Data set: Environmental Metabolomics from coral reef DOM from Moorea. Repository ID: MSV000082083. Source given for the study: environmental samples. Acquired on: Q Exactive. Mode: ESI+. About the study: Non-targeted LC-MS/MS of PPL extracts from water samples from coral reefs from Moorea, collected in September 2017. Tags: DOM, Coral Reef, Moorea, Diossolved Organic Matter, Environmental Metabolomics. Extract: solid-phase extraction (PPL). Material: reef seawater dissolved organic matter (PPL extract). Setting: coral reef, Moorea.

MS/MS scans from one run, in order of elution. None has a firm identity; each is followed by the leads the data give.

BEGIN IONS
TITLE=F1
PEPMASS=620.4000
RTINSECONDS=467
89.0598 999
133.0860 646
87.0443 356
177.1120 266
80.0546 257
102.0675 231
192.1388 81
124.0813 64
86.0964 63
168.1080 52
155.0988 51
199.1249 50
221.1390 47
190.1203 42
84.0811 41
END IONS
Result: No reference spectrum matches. Formula: undetermined. Fragments with one fitting formula: 133.0860 C6H13O3+, 89.0598 C4H9O2+, 87.0443 C4H7O2+, 86.0964 C5H12N+.

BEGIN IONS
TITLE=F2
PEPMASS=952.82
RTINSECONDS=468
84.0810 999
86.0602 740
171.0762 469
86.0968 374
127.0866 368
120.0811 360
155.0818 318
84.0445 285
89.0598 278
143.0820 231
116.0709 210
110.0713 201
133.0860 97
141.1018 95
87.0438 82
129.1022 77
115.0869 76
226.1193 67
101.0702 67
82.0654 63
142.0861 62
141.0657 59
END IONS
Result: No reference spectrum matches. Formula: undetermined. Fragments with one fitting formula: 171.0762 C7H11N2O3+, 155.0818 C7H11N2O2+, 143.0820 C6H11N2O2+, 142.0861 C7H12NO2+, 141.0657 C6H9N2O2+, 133.0860 C6H13O3+, 129.1022 C6H13N2O+, 127.0866 C6H11N2O+, 120.0811 C8H10N+, 116.0709 C5H10NO2+, 115.0869 C5H11N2O+, 110.0713 C5H8N3+, 89.0598 C4H9O2+, 87.0438 C4H7O2+, 86.0968 C5H12N+, 86.0602 C4H8NO+, 84.0810 C5H10N+, 84.0445 C4H6NO+, 82.0654 C5H8N+.

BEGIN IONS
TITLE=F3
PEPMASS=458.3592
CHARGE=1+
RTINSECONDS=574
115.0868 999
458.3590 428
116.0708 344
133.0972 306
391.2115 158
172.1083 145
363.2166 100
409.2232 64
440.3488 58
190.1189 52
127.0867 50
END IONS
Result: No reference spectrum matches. Formula: undetermined. Fragments with one fitting formula: 172.1083 C7H14N3O2+, 133.0972 C5H13N2O2+, 127.0867 C6H11N2O+, 116.0708 C5H10NO2+, 115.0868 C5H11N2O+.
